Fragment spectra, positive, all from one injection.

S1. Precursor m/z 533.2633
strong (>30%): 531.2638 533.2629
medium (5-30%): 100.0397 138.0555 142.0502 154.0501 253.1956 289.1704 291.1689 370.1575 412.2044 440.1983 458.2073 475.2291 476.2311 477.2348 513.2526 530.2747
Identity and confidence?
Fragments with one fitting formula: 142.0502 C6H8NO3+, 100.0397 C4H6NO2+. It comes off at 12.6 min.

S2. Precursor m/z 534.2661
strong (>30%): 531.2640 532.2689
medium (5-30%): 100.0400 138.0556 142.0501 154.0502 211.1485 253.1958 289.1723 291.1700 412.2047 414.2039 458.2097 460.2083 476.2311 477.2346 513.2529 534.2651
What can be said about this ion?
Fragments with one fitting formula: 142.0501 C6H8NO3+, 138.0556 C7H8NO2+, 100.0400 C4H6NO2+. It comes off at 12.7 min.

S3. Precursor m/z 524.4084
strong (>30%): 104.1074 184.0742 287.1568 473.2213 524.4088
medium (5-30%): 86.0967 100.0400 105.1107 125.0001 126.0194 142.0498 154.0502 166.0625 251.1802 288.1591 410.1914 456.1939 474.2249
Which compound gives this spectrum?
Tentatively the lipid LPC O-19:0 (C27H58NO6P, [M+H]+). It comes off at 12.8 min.
Assigned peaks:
  524.4088 precursor
  251.1802 C19H23+
  184.0742 C5H15NO4P+
  166.0625 C5H13NO3P+
  154.0502 C7H8NO3+
  142.0498 C6H8NO3+
  126.0194 C5H4NO3+
  125.0001 C2H6O4P+
  104.1074 C5H14NO+
  100.0400 C4H6NO2+
  86.0967 C5H12N+

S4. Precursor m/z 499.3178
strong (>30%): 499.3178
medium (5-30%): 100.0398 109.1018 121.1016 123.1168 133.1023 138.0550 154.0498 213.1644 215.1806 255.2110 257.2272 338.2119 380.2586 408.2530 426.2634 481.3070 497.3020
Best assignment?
C29H43N2O5+; most likely C29H42N2O5 as [M+H]+. No structure assigned. It comes off at 12.8 min.
Assigned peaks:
  499.3178 precursor
  481.3070 C29H41N2O4+ (H2O lost)
  426.2634 C26H36NO4+ (C3H7NO lost)
  408.2530 C26H34NO3+ (C3H9NO2 lost)
  380.2586 C25H34NO2+ (C4H9NO3 lost)
  338.2119 C22H28NO2+ (C7H15NO3 lost)
  257.2272 C19H29+
  255.2110 C19H27+
  215.1806 C16H23+
  213.1644 C16H21+
  154.0498 C7H8NO3+
  138.0550 C7H8NO2+
  133.1023 C10H13+
  123.1168 C9H15+
  121.1016 C9H13+
  109.1018 C8H13+
  100.0398 C4H6NO2+

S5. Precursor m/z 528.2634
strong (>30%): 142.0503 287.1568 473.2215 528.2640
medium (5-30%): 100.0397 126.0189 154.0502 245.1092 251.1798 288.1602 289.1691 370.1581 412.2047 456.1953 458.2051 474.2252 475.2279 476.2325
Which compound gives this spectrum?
Fragments with one fitting formula: 142.0503 C6H8NO3+, 126.0189 C5H4NO3+, 100.0397 C4H6NO2+. It comes off at 12.8 min.

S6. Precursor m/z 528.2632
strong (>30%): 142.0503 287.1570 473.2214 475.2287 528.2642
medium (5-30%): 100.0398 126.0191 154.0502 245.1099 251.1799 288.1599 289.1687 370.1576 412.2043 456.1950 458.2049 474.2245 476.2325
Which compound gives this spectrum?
Fragments with one fitting formula: 142.0503 C6H8NO3+, 126.0191 C5H4NO3+, 100.0398 C4H6NO2+. It comes off at 13.4 min.

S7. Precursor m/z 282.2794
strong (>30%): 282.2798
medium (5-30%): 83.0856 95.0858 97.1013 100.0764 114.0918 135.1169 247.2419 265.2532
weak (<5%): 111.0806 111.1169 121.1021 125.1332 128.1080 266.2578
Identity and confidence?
Tentatively the lipid FA 18:1 amide (C18H35NO, [M+H]+). It comes off at 14.0 min.
Assigned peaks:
  282.2798 precursor
  265.2532 C18H33O+ (NH3 lost)
  247.2419 C18H31+ (H2O + NH3 lost)
  135.1169 C10H15+ (C8H21NO lost)
  128.1080 C7H14NO+ (C11H22 lost)
  125.1332 C9H17+ (C9H19NO lost)
  121.1021 C9H13+ (C9H23NO lost)
  114.0918 C6H12NO+ (C12H24 lost)
  111.1169 C8H15+ (C10H21NO lost)
  111.0806 C7H11O+ (C11H25N lost)
  100.0764 C5H10NO+ (C13H26 lost)
  97.1013 C7H13+ (C11H23NO lost)
  95.0858 C7H11+ (C11H25NO lost)
  83.0856 C6H11+ (C12H25NO lost)

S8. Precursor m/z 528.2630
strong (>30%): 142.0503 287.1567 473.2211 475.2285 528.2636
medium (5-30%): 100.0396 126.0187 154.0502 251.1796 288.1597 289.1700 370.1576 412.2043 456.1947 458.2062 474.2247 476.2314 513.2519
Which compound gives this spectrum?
Fragments with one fitting formula: 142.0503 C6H8NO3+, 126.0187 C5H4NO3+, 100.0396 C4H6NO2+. It comes off at 14.0 min.

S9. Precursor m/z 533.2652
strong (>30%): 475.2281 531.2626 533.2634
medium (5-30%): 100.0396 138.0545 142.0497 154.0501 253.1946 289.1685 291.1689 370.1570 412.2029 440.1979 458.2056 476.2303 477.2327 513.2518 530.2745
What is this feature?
Fragments with one fitting formula: 142.0497 C6H8NO3+, 100.0396 C4H6NO2+. It comes off at 14.4 min.

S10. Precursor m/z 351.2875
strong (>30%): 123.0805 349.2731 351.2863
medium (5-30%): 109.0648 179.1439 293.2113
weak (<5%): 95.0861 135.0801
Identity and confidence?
Formula candidates: C22H39O3+ (score 0.53, explains 100%); C20H40NaO3+ (score 0.10, explains 90%). Under C22H39O3+: assigned ions: 293.2113 C18H29O3+, 179.1439 C12H19O+, 135.0801 C9H11O+, 123.0805 C8H11O+, 109.0648 C7H9O+. It comes off at 14.6 min.

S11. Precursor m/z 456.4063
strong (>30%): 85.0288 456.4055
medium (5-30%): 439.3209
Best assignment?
Ion formula C27H54NO4+; adduct and structure open. Likely class: Fatty Acyls. A better scan would help confirm this. It comes off at 14.7 min.
Assigned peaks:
  456.4055 precursor
  85.0288 C4H5O2+

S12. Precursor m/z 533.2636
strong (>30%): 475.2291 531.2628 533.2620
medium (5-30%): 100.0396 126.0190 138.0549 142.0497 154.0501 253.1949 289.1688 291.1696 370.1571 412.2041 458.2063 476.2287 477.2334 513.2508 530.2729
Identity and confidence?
Fragments with one fitting formula: 142.0497 C6H8NO3+, 126.0190 C5H4NO3+, 100.0396 C4H6NO2+. It comes off at 14.9 min.

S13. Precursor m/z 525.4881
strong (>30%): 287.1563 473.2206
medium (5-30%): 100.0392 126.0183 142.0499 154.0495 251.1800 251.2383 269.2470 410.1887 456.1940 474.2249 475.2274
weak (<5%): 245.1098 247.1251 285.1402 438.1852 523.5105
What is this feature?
Ion formula C33H65O4+; adduct and structure open. A better scan would help confirm this. Much of the strong signal is not assigned to this ion. It comes off at 14.9 min.

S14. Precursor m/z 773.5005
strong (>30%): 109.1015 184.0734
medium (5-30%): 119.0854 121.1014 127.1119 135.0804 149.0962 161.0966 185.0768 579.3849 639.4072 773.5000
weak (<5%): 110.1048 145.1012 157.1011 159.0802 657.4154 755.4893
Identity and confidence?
Fragments with one fitting formula: 121.1014 C9H13+, 119.0854 C9H11+, 109.1015 C8H13+. It comes off at 15.2 min.

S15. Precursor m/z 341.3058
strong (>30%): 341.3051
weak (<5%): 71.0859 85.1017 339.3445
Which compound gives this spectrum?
Ion formula C21H41O3+; adduct and structure open. It comes off at 15.4 min.
Assigned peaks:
  341.3051 precursor
  85.1017 C6H13+
  71.0859 C5H11+

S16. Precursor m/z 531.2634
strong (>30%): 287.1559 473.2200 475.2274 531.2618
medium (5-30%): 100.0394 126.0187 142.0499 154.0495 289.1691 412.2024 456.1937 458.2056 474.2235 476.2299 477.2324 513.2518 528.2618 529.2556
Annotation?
Formula candidates: C35H35N2O3+ (score 0.38, explains 77%). Mass differences fit H2O to 513.2518, 3 H2O to 477.2324. Fragments with one fitting formula: 142.0499 C6H8NO3+, 126.0187 C5H4NO3+, 100.0394 C4H6NO2+. It comes off at 15.6 min.

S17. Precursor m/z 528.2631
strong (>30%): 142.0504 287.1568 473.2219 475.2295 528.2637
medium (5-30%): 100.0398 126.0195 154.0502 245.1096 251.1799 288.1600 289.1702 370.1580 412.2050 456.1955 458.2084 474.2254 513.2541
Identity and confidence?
Fragments with one fitting formula: 142.0504 C6H8NO3+, 126.0195 C5H4NO3+, 100.0398 C4H6NO2+. It comes off at 15.7 min.

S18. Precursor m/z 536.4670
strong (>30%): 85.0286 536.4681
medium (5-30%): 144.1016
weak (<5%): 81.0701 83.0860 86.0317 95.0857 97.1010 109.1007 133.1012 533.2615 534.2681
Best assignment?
Tentatively the lipid CAR 26:2 (C33H61NO4, [M+H]+). It comes off at 16.6 min.
Assigned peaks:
  536.4681 precursor
  144.1016 C7H14NO2+
  109.1007 C8H13+
  97.1010 C7H13+
  95.0857 C7H11+
  85.0286 C4H5O2+
  83.0860 C6H11+
  81.0701 C6H9+

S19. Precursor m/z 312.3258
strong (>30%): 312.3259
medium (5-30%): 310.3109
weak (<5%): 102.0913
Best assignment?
Tentative composition C20H42NO+. A better scan would help confirm this. It comes off at 16.7 min.

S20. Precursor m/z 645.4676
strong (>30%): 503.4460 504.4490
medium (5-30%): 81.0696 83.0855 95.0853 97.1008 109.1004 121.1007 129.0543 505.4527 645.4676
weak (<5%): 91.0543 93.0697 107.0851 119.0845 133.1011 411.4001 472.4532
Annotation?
Tentative composition C37H66NaO7+. It comes off at 17.6 min.
Assigned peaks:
  645.4676 precursor
  129.0543 C6H9O3+
  121.1007 C9H13+
  109.1004 C8H13+
  107.0851 C8H11+
  97.1008 C7H13+
  95.0853 C7H11+
  93.0697 C7H9+
  83.0855 C6H11+
  81.0696 C6H9+

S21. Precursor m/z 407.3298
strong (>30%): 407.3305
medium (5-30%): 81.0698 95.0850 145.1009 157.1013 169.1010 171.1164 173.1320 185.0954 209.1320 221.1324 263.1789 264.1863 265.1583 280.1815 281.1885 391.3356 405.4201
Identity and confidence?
Tentative composition C29H43O+. It comes off at 17.7 min.
Assigned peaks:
  407.3305 precursor
  281.1885 C20H25O+ (C9H18 lost)
  280.1815 C20H24O+•
  265.1583 C19H21O+ (C10H22 lost)
  264.1863 C20H24+•
  263.1789 C20H23+ (C9H20O lost)
  221.1324 C17H17+ (C12H26O lost)
  209.1320 C16H17+ (C13H26O lost)
  185.0954 C13H13O+
  173.1320 C13H17+
  171.1164 C13H15+
  169.1010 C13H13+
  157.1013 C12H13+
  145.1009 C11H13+
  95.0850 C7H11+
  81.0698 C6H9+

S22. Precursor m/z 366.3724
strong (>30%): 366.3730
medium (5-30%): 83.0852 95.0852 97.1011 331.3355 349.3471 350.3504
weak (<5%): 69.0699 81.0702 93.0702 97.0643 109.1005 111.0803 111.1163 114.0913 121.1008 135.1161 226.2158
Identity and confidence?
C24H48NO+; most likely C24H47NO as [M+H]+. No structure assigned. It comes off at 18.0 min.
Assigned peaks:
  366.3730 precursor
  349.3471 C24H45O+ (NH3 lost)
  331.3355 C24H43+ (H2O + NH3 lost)
  226.2158 C14H28NO+ (C10H20 lost)
  135.1161 C10H15+
  121.1008 C9H13+
  114.0913 C6H12NO+
  111.1163 C8H15+
  111.0803 C7H11O+
  109.1005 C8H13+
  97.1011 C7H13+
  97.0643 C6H9O+
  95.0852 C7H11+
  93.0702 C7H9+
  83.0852 C6H11+
  81.0702 C6H9+
  69.0699 C5H9+

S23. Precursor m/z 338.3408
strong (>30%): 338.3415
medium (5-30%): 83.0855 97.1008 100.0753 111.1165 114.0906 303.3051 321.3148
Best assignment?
C22H44NO+; most likely C22H43NO as [M+H]+. No structure assigned. It comes off at 18.5 min.
Assigned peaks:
  338.3415 precursor
  321.3148 C22H41O+ (NH3 lost)
  303.3051 C22H39+ (H2O + NH3 lost)
  114.0906 C6H12NO+
  111.1165 C8H15+
  100.0753 C5H10NO+
  97.1008 C7H13+
  83.0855 C6H11+

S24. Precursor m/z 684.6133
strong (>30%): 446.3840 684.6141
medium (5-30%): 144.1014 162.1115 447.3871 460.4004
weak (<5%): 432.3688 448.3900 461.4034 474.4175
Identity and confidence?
Formula candidates: C41H82NO6+ (score 0.77, explains 63%). Under C41H82NO6+: fragment formulas: 460.4004 C26H54NO5+, 446.3840 C25H52NO5+, 432.3688 C24H50NO5+. It comes off at 20.3 min.

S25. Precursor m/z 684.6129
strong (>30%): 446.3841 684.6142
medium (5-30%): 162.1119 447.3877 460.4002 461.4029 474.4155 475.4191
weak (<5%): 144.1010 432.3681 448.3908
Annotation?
Formula candidates: C41H82NO6+ (score 0.84, explains 69%). Under C41H82NO6+: peaks explained: 474.4155 C27H56NO5+, 460.4002 C26H54NO5+, 446.3841 C25H52NO5+, 432.3681 C24H50NO5+, 162.1119 C7H16NO3+. It comes off at 20.8 min.

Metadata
Source: Corallistidae (sponge)
Preparation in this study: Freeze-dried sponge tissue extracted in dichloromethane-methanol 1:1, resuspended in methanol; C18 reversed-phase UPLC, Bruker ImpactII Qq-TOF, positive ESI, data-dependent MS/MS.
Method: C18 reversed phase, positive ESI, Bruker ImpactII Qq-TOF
Material: frozen sponge tissue
Extract: dichloromethane-methanol (1:1)
Setting: Solomon Islands
Project: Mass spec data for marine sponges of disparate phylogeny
